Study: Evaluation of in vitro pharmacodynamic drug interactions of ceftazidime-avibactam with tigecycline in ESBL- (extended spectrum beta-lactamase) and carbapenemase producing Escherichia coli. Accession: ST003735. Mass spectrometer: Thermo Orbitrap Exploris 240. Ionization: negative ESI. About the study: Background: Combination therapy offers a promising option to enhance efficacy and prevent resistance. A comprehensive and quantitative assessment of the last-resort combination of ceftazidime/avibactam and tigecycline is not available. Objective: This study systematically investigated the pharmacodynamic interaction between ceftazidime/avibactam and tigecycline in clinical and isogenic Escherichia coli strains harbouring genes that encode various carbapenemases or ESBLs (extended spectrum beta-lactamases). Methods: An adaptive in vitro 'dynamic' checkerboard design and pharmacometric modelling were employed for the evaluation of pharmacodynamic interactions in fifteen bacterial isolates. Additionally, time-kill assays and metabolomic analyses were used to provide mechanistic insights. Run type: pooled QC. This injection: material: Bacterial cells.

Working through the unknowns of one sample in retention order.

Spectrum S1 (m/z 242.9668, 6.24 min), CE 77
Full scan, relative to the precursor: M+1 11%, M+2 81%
178.0059 60, 95.1228 55, 83.9830 60, 59.0140 1000 (C2H3O2-)
Assignment: Likely formula C9H9BrO3 ([M-H]-, ion C9H8BrO3-). This scan alone may not settle the call. Confidence 0.82.
Chance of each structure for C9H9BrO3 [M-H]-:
(3-bromo-4-hydroxyphenyl)methyl acetate, CC(=O)OCc1ccc(O)c(Br)c1 (11%)
(3-bromo-2-hydroxyphenyl)methyl acetate, CC(=O)OCc1cccc(Br)c1O (3%)
not listed (86%)

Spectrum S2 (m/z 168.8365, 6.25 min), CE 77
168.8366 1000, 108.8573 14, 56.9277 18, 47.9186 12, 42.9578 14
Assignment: Likely inorganic or metal-containing ion. Confidence 0.65.

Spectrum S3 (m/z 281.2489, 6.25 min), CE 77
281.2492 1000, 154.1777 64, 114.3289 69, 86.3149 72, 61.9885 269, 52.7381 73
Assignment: Ion formula C18H33O2-; adduct and structure open. This scan alone may not settle the call. The spectrum may be mixed.

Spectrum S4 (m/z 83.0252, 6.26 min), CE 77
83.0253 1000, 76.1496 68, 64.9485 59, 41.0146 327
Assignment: Likely formula C3H4N2O ([M-H]-, ion C3H3N2O-). This scan alone may not settle the call. Confidence 0.89.
Chance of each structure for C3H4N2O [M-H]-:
N-cyanoacetamide, CC(=O)NC#N (31%)
1,3-Dihydroimidazol-2-one, O=c1[nH]cc[nH]1 (4%)
not listed (65%)

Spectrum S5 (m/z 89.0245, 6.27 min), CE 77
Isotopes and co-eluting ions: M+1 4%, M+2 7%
89.0245 1000 (C3H5O3- (precursor)), 73.3056 35, 62.7927 38, 43.0190 407 (C2H3O- loss of CH2O2), 42.7849 36
Assignment: Ion formula C3H5O3-; adduct and structure open. This scan alone may not settle the call. Confidence 0.98.

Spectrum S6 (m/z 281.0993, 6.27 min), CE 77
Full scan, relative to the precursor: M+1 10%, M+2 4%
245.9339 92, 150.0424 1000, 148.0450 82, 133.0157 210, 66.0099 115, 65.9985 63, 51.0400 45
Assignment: Ion formula probably C9H17N2O8-. This scan alone may not settle the call.

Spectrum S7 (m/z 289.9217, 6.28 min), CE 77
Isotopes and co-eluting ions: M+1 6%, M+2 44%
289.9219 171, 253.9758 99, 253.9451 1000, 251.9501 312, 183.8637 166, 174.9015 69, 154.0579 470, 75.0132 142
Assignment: Likely inorganic or metal-containing ion. Confidence 0.80.

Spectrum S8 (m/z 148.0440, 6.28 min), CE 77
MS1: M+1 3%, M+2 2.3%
148.0443 44 (C5H10NO2S- (precursor)), 46.9962 1000 (CH3S-)
Assignment: Tentatively Methionine, CSCCC(N)C(=O)O (C5H11NO2S, [M-H]-). This scan alone may not settle the call. Confidence 0.61.
Chance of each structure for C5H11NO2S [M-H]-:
Methionine, CSCCC(N)C(=O)O (61%)
not listed (39%)

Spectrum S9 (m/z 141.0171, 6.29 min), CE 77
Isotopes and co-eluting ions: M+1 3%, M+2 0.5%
59.0139 1000 (C2H3O2- loss of C2H3NaO2)
Assignment: Ion formula probably C4H6NaO4-. Another ion of the same compound would help confirm this. Confidence 0.88.

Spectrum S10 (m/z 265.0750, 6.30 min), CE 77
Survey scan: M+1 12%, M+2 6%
166.5138 148, 126.1944 159, 103.1373 144, 69.2322 167, 59.0139 1000 (C2H3O2-)
Assignment: Ion formula probably C10H17O6S-. This scan alone may not settle the call. Confidence 0.87.

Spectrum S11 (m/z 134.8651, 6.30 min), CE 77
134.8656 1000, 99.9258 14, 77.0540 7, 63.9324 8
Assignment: Likely inorganic or metal-containing ion. This scan alone may not settle the call. Confidence 0.78.

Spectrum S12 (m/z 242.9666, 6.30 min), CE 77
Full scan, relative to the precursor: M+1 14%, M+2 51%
88.0789 66, 59.0139 1000 (C2H3O2-)
Assignment: Likely formula C9H9BrO3 ([M-H]-, ion C9H8BrO3-). This scan alone may not settle the call. Confidence 0.82.
Chance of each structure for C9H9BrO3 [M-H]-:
(3-bromo-4-hydroxyphenyl)methyl acetate, CC(=O)OCc1ccc(O)c(Br)c1 (11%)
(3-bromo-2-hydroxyphenyl)methyl acetate, CC(=O)OCc1cccc(Br)c1O (3%)
not listed (86%)

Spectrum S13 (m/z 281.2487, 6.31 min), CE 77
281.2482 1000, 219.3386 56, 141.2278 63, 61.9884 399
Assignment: Ion formula C18H33O2-; adduct and structure open. This scan alone may not settle the call. The spectrum may be mixed.

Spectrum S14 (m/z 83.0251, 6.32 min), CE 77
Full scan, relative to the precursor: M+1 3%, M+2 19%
83.0252 1000 (C3H3N2O- (precursor)), 69.1143 65, 68.0018 108 (C2N2O-•), 41.0145 482
Assignment: Likely formula C3H4N2O ([M-H]-, ion C3H3N2O-). Confidence 0.98.
Chance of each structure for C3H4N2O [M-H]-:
N-cyanoacetamide, CC(=O)NC#N (43%)
not listed (57%)

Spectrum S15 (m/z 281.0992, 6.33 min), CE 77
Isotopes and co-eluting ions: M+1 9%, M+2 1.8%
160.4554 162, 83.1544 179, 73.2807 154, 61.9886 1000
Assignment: Ion formula probably C9H17N2O8-. This scan alone may not settle the call. Confidence 0.82.

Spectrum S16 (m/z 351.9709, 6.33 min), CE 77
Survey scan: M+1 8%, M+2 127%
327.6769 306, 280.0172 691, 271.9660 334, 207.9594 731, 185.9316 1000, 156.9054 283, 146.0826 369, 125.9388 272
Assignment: Likely inorganic or metal-containing ion. Confidence 0.80.

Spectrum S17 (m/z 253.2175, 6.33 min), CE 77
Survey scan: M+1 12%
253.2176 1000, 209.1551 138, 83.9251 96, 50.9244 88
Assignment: Tentatively the lipid FA 16:1 (C16H30O2, [M-H]-).

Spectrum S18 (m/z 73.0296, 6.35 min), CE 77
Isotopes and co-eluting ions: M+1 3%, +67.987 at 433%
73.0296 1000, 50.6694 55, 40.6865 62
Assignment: Ion formula probably C3H5O2-. This scan alone may not settle the call.

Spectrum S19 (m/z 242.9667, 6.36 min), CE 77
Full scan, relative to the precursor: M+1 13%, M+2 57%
237.1304 63, 76.1042 71, 71.4936 69, 59.0139 1000 (C2H3O2-), 51.4275 67
Assignment: Likely formula C9H9BrO3 ([M-H]-, ion C9H8BrO3-). This scan alone may not settle the call. Confidence 0.82.
Chance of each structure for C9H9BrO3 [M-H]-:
(3-bromo-4-hydroxyphenyl)methyl acetate, CC(=O)OCc1ccc(O)c(Br)c1 (11%)
(3-bromo-2-hydroxyphenyl)methyl acetate, CC(=O)OCc1cccc(Br)c1O (3%)
not listed (86%)
